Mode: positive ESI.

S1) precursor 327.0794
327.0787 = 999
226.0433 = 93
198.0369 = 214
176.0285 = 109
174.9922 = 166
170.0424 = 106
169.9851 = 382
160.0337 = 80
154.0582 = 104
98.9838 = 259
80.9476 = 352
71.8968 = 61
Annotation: Ion formula probably C11H16N2NaO8+. The call may need more than this one scan. Confidence 0.72.
Peaks:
  170.0424 C5H9NNaO4+ loss of C6H7NO4
  198.0369 C6H9NNaO5+ loss of C5H7NO3
  327.0787 precursor
Chance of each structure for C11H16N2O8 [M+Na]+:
  0.07 spaglumic acid, CC(=O)NC(CC(=O)O)C(=O)NC(CCC(=O)O)C(=O)O
  0.04 CC(=O)NC(CC(=O)NC(CCC(=O)O)C(=O)O)C(=O)O
  0.03 O=CNC(CCC(=O)O)C(=O)NC(CCC(=O)O)C(=O)O (in silico)
  0.86 not listed

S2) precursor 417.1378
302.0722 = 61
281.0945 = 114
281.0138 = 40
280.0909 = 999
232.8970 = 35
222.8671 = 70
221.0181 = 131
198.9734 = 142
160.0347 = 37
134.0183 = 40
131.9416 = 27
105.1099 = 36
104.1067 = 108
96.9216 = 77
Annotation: Candidate ion formulas, none certain: C20H22FN4O3S+, score 0.89. Top candidate: [M+H]+ of C20H21FN4O3S. If C20H22FN4O3S+: peaks explained: 302.0722 C18H9FN3O+, 280.0909 C13H15FN3OS+, 221.0181 C10H6FN2OS+, 134.0183 C3H5FN3S+, 104.1067 C5H14NO+. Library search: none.

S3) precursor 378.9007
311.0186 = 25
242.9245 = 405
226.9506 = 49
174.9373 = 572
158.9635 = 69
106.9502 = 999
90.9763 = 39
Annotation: Reads as inorganic or metal-containing ion. Confidence 0.80.

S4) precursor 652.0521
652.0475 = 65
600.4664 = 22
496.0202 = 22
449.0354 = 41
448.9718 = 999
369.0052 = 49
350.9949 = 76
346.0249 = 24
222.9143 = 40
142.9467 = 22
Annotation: Reads as inorganic or metal-containing ion. Confidence 0.80.

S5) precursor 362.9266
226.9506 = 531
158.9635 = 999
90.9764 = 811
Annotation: Reads as inorganic or metal-containing ion. Confidence 0.80.

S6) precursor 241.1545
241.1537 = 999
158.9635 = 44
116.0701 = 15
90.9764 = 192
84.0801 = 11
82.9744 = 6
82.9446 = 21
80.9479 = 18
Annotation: Reads as inorganic or metal-containing ion. Confidence 0.80.

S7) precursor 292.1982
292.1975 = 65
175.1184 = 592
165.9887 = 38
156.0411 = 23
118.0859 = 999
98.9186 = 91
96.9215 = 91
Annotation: No formula scored well. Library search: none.

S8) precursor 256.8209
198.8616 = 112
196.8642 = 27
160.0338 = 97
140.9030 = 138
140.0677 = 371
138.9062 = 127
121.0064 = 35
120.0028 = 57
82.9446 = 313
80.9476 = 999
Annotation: Reads as inorganic or metal-containing ion. Confidence 0.80.

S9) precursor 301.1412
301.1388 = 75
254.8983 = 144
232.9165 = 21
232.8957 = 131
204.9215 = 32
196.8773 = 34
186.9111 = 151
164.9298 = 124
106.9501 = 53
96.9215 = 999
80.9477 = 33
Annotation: Composition C16H22NaO4+; not identified further. Another ion of the same compound would help confirm this. Much of the strong signal is not assigned to this ion.

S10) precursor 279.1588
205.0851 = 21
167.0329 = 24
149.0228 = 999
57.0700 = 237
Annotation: [M+H]+ of C16H22O4; a weak lead is Dibutyl phthalate, CCCCOC(=O)c1ccccc1C(=O)OCCCC or something close to it. Likely class: Benzene and substituted derivatives. Confidence 0.55.
Peaks:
  57.0700 C4H9+
  149.0228 C8H5O3+ loss of C8H18O
Chance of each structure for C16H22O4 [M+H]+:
  0.55 Dibutyl phthalate, CCCCOC(=O)c1ccccc1C(=O)OCCCC
  0.11 Diisobutyl phthalate, CC(C)COC(=O)c1ccccc1C(=O)OCC(C)C
  0.34 not listed

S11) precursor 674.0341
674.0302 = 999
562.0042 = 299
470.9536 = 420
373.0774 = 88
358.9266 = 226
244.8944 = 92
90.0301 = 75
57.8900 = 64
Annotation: Reads as inorganic or metal-containing ion. Confidence 0.80.

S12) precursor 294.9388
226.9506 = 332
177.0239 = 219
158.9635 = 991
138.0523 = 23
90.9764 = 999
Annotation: Reads as inorganic or metal-containing ion. Confidence 0.80.

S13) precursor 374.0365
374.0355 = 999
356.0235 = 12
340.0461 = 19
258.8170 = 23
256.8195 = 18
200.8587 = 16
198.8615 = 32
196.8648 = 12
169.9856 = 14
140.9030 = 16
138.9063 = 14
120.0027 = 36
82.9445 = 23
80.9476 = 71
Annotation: Reads as inorganic or metal-containing ion. Confidence 0.80.

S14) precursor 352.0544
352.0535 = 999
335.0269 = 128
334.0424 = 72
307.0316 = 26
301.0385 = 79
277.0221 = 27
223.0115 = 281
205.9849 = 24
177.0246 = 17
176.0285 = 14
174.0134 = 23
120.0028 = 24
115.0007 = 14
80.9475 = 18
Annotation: Neutral losses: NH3 to 335.0269, H2O to 334.0424, C5H7NO3 to 223.0115. No formula scored well. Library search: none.

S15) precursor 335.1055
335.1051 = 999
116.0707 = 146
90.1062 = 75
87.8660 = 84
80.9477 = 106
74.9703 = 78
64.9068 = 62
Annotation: Ion formula probably C16H19N2O4S+.

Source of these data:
Species: Homo sapiens
Acquired on: Thermo Q Exactive Orbitrap
Run details: genotype: THEM6 overexpression; material: prostate cancer cells; strain: CWR22res; extract: butanol-methanol 1:1; chromatography: Reversed phase; Acquity CSH C18 (100 x 2.1mm, 1.7um); condition: CWR22res_T6_OE
Study: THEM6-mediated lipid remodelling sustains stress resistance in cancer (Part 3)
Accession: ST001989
